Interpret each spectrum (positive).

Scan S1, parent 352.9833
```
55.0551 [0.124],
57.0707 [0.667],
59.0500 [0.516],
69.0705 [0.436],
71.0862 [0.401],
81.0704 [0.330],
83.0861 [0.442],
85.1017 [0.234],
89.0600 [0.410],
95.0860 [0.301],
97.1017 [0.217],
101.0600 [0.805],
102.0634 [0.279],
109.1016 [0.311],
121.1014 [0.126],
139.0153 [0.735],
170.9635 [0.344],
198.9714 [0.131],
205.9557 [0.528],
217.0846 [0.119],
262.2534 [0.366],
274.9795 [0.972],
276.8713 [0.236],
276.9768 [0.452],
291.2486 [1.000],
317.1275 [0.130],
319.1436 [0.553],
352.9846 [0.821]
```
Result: By mass alone: 121.1014 C9H13+, 109.1016 C8H13+, 101.0600 C5H9O2+, 97.1017 C7H13+, 95.0860 C7H11+, 89.0600 C4H9O2+, 85.1017 C6H13+, 83.0861 C6H11+, 81.0704 C6H9+, 71.0862 C5H11+, 69.0705 C5H9+. Possible markers: 89.0600 (polyethylene glycol unit). tR 1818 s.

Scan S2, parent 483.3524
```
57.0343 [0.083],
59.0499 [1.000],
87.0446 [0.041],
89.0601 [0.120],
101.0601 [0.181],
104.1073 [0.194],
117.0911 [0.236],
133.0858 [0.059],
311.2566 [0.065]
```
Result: Tentatively CC(O)COC(C)COC(C)COC(C)COCC(C)OCC(C)OCC(C)OCC(C)O or a related isomer (C24H50O9, [M+H]+). Likely class: Organooxygen compounds. (p = 0.50). tR 1810 s.
Fragment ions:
m/z 57.0343 C3H5O+
m/z 59.0499 C3H7O+
m/z 87.0446 C4H7O2+
m/z 89.0601 C4H9O2+
m/z 101.0601 C5H9O2+
m/z 117.0911 C6H13O2+
m/z 133.0858 C6H13O3+
Possible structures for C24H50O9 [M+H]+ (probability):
30% PPG (8), CC(O)COC(C)COC(C)COC(C)COC(C)COC(C)COC(C)COC(C)CO
9% CC(O)COC(C)COC(C)COC(C)COCC(C)OCC(C)OCC(C)OCC(C)O
61% not listed

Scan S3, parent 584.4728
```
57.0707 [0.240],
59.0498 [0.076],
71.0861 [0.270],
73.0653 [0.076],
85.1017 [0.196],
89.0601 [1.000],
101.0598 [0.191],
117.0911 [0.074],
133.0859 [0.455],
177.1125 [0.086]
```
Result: Tentatively CCCCCCCCCCCCCCOCCOCCOCCOCCOCCOCCOCCOCCO or a related isomer (C30H62O9, [M+NH4]+). Likely class: Organooxygen compounds. (p = 0.60). tR 1826 s.
Fragment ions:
m/z 57.0707 C4H9+
m/z 59.0498 C3H7O+
m/z 71.0861 C5H11+
m/z 73.0653 C4H9O+
m/z 85.1017 C6H13+
m/z 89.0601 C4H9O2+
m/z 101.0598 C5H9O2+
m/z 117.0911 C6H13O2+
m/z 133.0859 C6H13O3+
m/z 177.1125 C8H17O4+
Possible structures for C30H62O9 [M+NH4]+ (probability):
60% CCCCCCCCCCCCCCOCCOCCOCCOCCOCCOCCOCCOCCO
40% not listed

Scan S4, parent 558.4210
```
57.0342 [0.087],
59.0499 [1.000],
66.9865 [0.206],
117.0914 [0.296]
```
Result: Tentatively PPG (9), CC(O)COC(C)COC(C)COC(C)COC(C)COC(C)COC(C)COC(C)COC(C)CO (C27H56O10, [M+NH4]+). Likely class: Organooxygen compounds. (p = 0.57). tR 1819 s.
Fragment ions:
m/z 57.0342 C3H5O+
m/z 59.0499 C3H7O+
m/z 117.0914 C6H13O2+
Possible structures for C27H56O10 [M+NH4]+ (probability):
57% PPG (9), CC(O)COC(C)COC(C)COC(C)COC(C)COC(C)COC(C)COC(C)COC(C)CO
43% not listed

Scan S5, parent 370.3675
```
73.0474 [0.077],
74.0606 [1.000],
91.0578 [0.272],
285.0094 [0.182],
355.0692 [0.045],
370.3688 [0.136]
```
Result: Ion C23H48NO2+, likely [M+H]+ of C23H47NO2; structure open. (p = 0.81). tR 1824 s.
Fragment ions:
m/z 74.0606 C3H8NO+
m/z 370.3688 C23H48NO2+ (precursor)
Possible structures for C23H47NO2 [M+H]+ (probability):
12% 1-hydroxy-2,2,6,6-tetramethyl-4-tetradecoxypiperidine, CCCCCCCCCCCCCCOC1CC(C)(C)N(O)C(C)(C)C1
88% not listed

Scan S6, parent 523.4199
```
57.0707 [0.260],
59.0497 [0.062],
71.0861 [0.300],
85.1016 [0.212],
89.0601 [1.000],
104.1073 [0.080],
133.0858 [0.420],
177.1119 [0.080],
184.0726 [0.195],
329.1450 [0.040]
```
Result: Tentatively CCCCCCCCCCCCCCOCCOCCOCCOCCOCCOCCOCCO or a related isomer (C28H58O8, [M+H]+). (p = 0.64). tR 1808 s.
Fragment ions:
m/z 57.0707 C4H9+
m/z 59.0497 C3H7O+
m/z 71.0861 C5H11+
m/z 85.1016 C6H13+
m/z 184.0726 C9H12O4+•
Possible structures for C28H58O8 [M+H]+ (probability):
64% CCCCCCCCCCCCCCOCCOCCOCCOCCOCCOCCOCCO
36% not listed

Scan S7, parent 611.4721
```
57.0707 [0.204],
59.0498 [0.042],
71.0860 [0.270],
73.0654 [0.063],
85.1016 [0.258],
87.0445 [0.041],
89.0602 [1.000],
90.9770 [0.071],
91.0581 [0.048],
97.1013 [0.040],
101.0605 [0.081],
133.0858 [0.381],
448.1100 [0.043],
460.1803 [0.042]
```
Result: Tentatively CCCCCCCCCCCCCCOCCOCCOCCOCCOCCOCCOCCOCCOCCO or a related isomer (C32H66O10, [M+H]+). Likely class: Organooxygen compounds. (p = 0.55). tR 1831 s.
Fragment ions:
m/z 57.0707 C4H9+
m/z 59.0498 C3H7O+
m/z 71.0860 C5H11+
m/z 73.0654 C4H9O+
m/z 85.1016 C6H13+
m/z 87.0445 C4H7O2+
m/z 89.0602 C4H9O2+
m/z 97.1013 C7H13+
m/z 101.0605 C5H9O2+
m/z 133.0858 C6H13O3+
Possible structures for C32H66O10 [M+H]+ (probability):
55% CCCCCCCCCCCCCCOCCOCCOCCOCCOCCOCCOCCOCCOCCO
45% not listed

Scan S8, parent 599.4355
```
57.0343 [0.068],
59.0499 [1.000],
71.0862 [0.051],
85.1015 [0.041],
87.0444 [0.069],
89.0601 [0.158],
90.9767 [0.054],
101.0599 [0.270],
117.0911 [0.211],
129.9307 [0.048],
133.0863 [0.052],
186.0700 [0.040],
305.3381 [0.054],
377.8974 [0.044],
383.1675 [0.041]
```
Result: Tentatively CC(O)COC(C)COC(C)COC(C)COC(C)COCC(C)OCC(C)OCC(C)OCC(C)OCC(C)O or a related isomer (C30H62O11, [M+H]+). Likely class: Organooxygen compounds. (p = 0.52). tR 1830 s.
Fragment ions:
m/z 57.0343 C3H5O+
m/z 59.0499 C3H7O+
m/z 71.0862 C5H11+
m/z 85.1015 C6H13+
m/z 87.0444 C4H7O2+
m/z 89.0601 C4H9O2+
m/z 101.0599 C5H9O2+
m/z 117.0911 C6H13O2+
m/z 133.0863 C6H13O3+
Possible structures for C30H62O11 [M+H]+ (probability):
30% PPG (10), CC(O)COC(C)COC(C)COC(C)COC(C)COC(C)COC(C)COC(C)COC(C)COC(C)CO
13% CC(O)COC(C)COC(C)COC(C)COC(C)COCC(C)OCC(C)OCC(C)OCC(C)OCC(C)O
57% not listed

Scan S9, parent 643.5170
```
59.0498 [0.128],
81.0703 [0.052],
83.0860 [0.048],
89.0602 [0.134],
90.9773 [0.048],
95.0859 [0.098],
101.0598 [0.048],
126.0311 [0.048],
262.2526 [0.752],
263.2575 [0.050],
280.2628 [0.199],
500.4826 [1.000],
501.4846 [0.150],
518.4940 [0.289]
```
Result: Tentatively CCCCCCCCCC=CCCC=CC(O)C(COP(=O)(O)CCN)NC(=O)CCCCCCCCCCCCCCC or a related isomer (C36H71N2O5P, [M+H]+). Likely class: Sphingolipids. (p = 0.52). tR 1836 s.
Fragment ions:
m/z 59.0498 C3H7O+
m/z 81.0703 C6H9+
m/z 83.0860 C6H11+
m/z 95.0859 C7H11+
m/z 101.0598 C5H9O2+
m/z 126.0311 C2H9NO3P+
m/z 500.4826 C34H62NO+
m/z 518.4940 C34H64NO2+
Possible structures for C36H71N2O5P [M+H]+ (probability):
38% CCCCCCCCCC=CCCC=CC(O)C(COP(=O)(O)CCN)NC(=O)CCCCCCCCCCCCCCC
62% not listed

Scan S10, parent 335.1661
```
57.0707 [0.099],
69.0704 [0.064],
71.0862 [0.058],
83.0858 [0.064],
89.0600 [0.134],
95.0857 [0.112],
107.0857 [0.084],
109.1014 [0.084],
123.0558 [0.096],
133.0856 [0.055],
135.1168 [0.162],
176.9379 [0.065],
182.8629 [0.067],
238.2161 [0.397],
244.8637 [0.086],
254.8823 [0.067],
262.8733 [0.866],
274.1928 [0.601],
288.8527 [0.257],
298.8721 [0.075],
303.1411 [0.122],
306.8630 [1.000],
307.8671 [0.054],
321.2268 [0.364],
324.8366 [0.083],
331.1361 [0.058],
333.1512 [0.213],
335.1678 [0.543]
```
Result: Neutral losses: CH4O to 303.1411. By mass alone: 135.1168 C10H15+, 123.0558 C6H7N2O+, 109.1014 C8H13+, 107.0857 C8H11+, 95.0857 C7H11+, 89.0600 C4H9O2+, 83.0858 C6H11+, 71.0862 C5H11+, 69.0704 C5H9+. tR 1816 s.

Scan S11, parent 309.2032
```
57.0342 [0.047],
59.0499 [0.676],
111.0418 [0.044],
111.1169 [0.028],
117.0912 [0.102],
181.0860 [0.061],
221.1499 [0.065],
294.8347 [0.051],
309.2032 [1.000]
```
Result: Tentatively 2,2,4-Trimethyl-1,3-pentadienol diisobutyrate, CC(C)C(=O)OCC(C)(C)C(OC(=O)C(C)C)C(C)C (C16H30O4, [M+Na]+). (p = 0.52). tR 1813 s.
Fragment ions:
m/z 57.0342 C3H5O+
m/z 59.0499 C3H7O+
m/z 111.0418 C4H8NaO2+
m/z 111.1169 C8H15+
m/z 117.0912 C6H13O2+
m/z 309.2032 C16H30NaO4+ (precursor)
Possible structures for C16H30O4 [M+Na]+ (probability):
52% 2,2,4-Trimethyl-1,3-pentadienol diisobutyrate, CC(C)C(=O)OCC(C)(C)C(OC(=O)C(C)C)C(C)C
48% not listed

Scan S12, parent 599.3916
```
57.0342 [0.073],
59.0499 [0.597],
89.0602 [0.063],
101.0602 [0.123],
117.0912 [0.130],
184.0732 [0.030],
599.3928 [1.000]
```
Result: By mass alone: 117.0912 C6H13O2+, 101.0602 C5H9O2+, 89.0602 C4H9O2+, 57.0342 C3H5O+. tR 1813 s.

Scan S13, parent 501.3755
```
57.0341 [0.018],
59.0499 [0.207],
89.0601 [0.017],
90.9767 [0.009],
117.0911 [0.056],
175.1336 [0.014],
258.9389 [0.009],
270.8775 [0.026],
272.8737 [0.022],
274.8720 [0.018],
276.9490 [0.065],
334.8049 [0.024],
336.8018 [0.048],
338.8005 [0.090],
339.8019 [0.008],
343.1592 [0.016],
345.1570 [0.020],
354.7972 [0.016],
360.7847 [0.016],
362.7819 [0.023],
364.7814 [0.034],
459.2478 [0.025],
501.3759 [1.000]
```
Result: Best ion formula, uncertain: C26H54NaO7+. This ion alone may not settle the call. tR 1829 s.

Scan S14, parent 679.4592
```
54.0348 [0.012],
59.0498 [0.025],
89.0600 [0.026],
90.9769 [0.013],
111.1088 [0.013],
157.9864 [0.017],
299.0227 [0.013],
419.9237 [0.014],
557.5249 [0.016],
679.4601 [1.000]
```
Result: Composition C33H68NaO12+; not identified further. This ion alone may not settle the call. tR 1824 s.

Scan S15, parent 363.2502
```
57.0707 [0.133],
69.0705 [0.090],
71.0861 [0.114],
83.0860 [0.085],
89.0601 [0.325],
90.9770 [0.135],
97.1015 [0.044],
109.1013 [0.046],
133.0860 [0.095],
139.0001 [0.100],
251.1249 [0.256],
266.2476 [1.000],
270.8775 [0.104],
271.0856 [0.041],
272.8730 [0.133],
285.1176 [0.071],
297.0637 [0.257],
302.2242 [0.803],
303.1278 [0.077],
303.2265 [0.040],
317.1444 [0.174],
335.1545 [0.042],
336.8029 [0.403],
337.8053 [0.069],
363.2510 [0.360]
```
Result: Ion C20H36NaO4+, likely [M+Na]+ of C20H36O4; structure open. tR 1835 s.

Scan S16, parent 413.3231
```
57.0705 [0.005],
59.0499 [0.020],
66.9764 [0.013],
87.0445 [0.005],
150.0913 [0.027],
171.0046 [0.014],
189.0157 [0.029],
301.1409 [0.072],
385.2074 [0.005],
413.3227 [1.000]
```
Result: Best ion formula, uncertain: C22H46NaO5+. This ion alone may not settle the call. tR 1815 s.

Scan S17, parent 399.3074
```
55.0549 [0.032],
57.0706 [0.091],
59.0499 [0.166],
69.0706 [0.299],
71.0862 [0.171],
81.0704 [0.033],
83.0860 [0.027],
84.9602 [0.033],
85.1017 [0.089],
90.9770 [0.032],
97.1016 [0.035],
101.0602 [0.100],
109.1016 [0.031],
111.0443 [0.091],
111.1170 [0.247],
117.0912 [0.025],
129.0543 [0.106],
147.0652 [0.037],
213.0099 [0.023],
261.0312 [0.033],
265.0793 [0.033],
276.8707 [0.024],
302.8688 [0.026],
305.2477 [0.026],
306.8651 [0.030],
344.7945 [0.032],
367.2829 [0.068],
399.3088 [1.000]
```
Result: Neutral losses: CH4O to 367.2829. By mass alone: 117.0912 C6H13O2+, 111.1170 C8H15+, 111.0443 C6H7O2+, 109.1016 C8H13+, 101.0602 C5H9O2+, 97.1016 C7H13+, 85.1017 C6H13+, 83.0860 C6H11+, 81.0704 C6H9+, 71.0862 C5H11+, 69.0706 C5H9+, 55.0549 C4H7+. tR 1812 s.

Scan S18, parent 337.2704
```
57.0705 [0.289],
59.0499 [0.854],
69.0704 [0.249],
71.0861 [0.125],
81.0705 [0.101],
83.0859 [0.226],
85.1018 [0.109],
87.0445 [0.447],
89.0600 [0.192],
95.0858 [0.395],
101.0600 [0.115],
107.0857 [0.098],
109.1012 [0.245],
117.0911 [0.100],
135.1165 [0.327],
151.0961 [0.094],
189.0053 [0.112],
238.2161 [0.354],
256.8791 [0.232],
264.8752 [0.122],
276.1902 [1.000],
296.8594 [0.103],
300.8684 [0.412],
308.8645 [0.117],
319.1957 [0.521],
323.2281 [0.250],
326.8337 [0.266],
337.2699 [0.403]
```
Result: By mass alone: 117.0911 C6H13O2+, 109.1012 C8H13+, 107.0857 C8H11+, 101.0600 C5H9O2+, 95.0858 C7H11+, 89.0600 C4H9O2+, 87.0445 C4H7O2+, 85.1018 C6H13+, 83.0859 C6H11+, 81.0705 C6H9+, 71.0861 C5H11+, 69.0704 C5H9+, 57.0705 C4H9+. Possible markers: 89.0600 (polyethylene glycol unit). tR 1814 s.

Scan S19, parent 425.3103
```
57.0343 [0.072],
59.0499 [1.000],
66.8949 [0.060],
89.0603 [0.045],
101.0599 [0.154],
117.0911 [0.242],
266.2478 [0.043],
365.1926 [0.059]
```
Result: [M+H]+ of C21H44O8, probably PPG (7), CC(O)COC(C)COC(C)COC(C)COC(C)COC(C)COC(C)CO. Likely class: Organooxygen compounds. (p = 0.71). tR 1809 s.
Fragment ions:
m/z 57.0343 C3H5O+
m/z 59.0499 C3H7O+
m/z 89.0603 C4H9O2+ (*COC(C)CO)
m/z 101.0599 C5H9O2+
m/z 117.0911 C6H13O2+
Possible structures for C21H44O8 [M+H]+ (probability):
71% PPG (7), CC(O)COC(C)COC(C)COC(C)COC(C)COC(C)COC(C)CO
29% not listed

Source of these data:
Species: Bathymodiolus brooksi
Acquired on: Q Exactive
Preparation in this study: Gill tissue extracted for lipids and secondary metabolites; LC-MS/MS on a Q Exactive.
Material: gill tissue
Project: Bathymodiolus comp
Tags: metabolomics
